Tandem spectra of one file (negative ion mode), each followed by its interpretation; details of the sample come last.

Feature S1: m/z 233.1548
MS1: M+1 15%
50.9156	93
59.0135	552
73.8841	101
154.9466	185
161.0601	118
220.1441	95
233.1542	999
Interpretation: C15H21O2-; most likely C15H22O2 as [M-H]-. No structure assigned. Retention time: 0.7 min. CE 35.
Peak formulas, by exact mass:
59.0135 = C2H3O2-
161.0601 = C10H9O2- loss of C5H12
233.1542 = C15H21O2- (precursor)

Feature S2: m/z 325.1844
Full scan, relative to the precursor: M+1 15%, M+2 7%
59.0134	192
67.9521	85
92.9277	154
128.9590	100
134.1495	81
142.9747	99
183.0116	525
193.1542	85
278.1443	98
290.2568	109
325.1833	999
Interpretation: Tentative composition C18H29O3S-. Retention time: 0.8 min. CE 35.

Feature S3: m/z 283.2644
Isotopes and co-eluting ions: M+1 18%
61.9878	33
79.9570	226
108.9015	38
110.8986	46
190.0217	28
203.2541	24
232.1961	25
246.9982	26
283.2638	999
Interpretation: Tentative composition C18H35O2-. Retention time: 0.8 min. CE 35.

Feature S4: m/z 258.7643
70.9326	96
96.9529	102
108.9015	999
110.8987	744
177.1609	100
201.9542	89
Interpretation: Likely inorganic or metal-containing ion. Retention time: 0.8 min. CE 35.

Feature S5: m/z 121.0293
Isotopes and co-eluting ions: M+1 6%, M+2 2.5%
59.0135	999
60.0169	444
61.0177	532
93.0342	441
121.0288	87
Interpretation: C7H5O2-; most likely C7H6O2 as [M-H]-. No structure assigned. Retention time: 0.8 min. CE 35.

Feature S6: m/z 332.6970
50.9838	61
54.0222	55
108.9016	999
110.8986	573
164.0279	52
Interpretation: Likely inorganic or metal-containing ion. A better scan would help confirm this. Retention time: 0.8 min. CE 35.

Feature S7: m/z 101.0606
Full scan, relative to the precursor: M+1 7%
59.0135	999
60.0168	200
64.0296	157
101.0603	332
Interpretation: C5H9O2-; most likely C5H10O2 as [M-H]-. No structure assigned. A better scan would help confirm this. Retention time: 0.8 min. CE 35.
Structure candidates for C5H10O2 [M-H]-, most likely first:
Propyl acetate, CCCOC(C)=O, p=0.14
Isopropyl acetate, CC(=O)OC(C)C, p=0.05
Methyl butyrate, CCCC(=O)OC, p=0.03
none of these, p=0.78
Peak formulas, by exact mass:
59.0135 = C2H3O2- loss of C3H6
101.0603 = C5H9O2- (precursor)

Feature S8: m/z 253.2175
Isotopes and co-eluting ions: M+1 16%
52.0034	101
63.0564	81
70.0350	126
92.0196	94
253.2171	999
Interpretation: Tentative composition C16H29O2-. Retention time: 0.8 min. CE 35.

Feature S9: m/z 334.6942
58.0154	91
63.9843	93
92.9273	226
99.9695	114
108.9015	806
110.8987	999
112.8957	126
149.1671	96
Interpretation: Likely inorganic or metal-containing ion. Retention time: 0.8 min. CE 35.

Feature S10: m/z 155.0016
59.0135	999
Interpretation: Candidate ion formulas, none certain: C3H7O5S- (79% of fragment height). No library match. Retention time: 0.8 min. CE 35.

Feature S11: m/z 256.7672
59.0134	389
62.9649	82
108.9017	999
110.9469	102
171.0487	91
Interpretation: Likely inorganic or metal-containing ion. The spectrum may be mixed. Retention time: 0.8 min. CE 35.

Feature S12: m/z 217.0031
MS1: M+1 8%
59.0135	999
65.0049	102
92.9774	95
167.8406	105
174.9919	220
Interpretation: Mass differences fit C2H2O to 174.9919. Candidate ion formulas, none certain: C4H11O6P2- (61% of fragment height). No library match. Retention time: 0.8 min. CE 35.

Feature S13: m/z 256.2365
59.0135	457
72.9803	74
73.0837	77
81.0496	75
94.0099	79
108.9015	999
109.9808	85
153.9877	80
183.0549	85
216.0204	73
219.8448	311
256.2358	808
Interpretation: Ion formula C16H31O2-; adduct and structure open. The selected precursor is its M+1 isotope peak. The spectrum may be mixed. Retention time: 0.8 min. CE 35.

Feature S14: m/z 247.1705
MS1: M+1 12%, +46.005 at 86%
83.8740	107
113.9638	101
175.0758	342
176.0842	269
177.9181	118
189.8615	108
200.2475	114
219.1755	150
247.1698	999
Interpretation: Tentative composition C16H23O2-. Retention time: 0.8 min. CE 35.
Structure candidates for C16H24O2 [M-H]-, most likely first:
Cc1cc(C(C)(C)CC(C)(C)C)cc(C=O)c1O, p=0.22
Cc1cc(C=O)c(O)c(C(C)(C)CC(C)(C)C)c1, p=0.06
7-(2-methylheptan-2-yl)-2,3-dihydro-1-benzofuran-4-ol, CCCCCC(C)(C)c1ccc(O)c2c1OCC2, p=0.04
none of these, p=0.68
Peak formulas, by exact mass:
175.0758 = C11H11O2- loss of C5H12
176.0842 = C11H12O2-•
219.1755 = C15H23O- loss of CO
247.1698 = C16H23O2- (precursor)

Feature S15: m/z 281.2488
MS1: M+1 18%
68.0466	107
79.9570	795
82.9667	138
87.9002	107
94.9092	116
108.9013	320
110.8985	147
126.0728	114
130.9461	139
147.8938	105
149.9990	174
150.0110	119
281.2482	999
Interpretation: Tentative composition C18H33O2-. Some main peaks are unassigned, so the spectrum may be mixed. Retention time: 0.8 min. CE 35.

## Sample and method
Species: Vibrio cholerae
Mass spectrometer: Thermo Fusion Orbitrap
Sample metadata: strain: N16961 background; material: bacterial cells; method: hilic neg; sample source: Bacterial origin; factor: mutanat
Project: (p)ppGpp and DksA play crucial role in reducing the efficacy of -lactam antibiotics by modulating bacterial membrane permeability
